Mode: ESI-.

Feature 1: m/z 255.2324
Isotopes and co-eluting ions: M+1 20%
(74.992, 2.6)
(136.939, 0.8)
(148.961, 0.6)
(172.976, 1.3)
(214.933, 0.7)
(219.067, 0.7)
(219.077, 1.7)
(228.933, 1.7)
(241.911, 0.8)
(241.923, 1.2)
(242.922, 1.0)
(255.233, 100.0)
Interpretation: The ion is C16H31O2-. Observed at 15.5 min. Collision energy 35.

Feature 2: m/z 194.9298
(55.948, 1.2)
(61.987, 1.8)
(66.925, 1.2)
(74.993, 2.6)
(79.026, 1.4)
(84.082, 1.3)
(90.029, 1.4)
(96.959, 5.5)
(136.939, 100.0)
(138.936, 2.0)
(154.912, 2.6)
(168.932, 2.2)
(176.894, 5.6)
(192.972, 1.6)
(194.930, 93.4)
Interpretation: Reads as inorganic or metal-containing ion. Observed at 15.6 min. Collision energy 35.

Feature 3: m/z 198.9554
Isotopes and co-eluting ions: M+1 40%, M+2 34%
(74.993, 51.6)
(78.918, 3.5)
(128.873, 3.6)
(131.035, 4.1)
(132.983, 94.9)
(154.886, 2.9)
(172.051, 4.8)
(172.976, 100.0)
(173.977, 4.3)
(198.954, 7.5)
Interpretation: Reads as inorganic or metal-containing ion. Observed at 15.6 min. Collision energy 35.

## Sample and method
MS platform: Q Exactive
Study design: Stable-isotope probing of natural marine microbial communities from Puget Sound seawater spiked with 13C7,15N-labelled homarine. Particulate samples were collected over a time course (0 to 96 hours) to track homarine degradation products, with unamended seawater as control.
Latitude and longitude as deposited: 48.15 N, 123.01 W
Method: HILIC negative mode DDA
Dose: 90 nM
Time: 24 hours
Treatment: 13C7,15N-labelled homarine
Material: marine particulate matter on filter
Setting: Puget Sound seawater, 8 m depth, summer
Project: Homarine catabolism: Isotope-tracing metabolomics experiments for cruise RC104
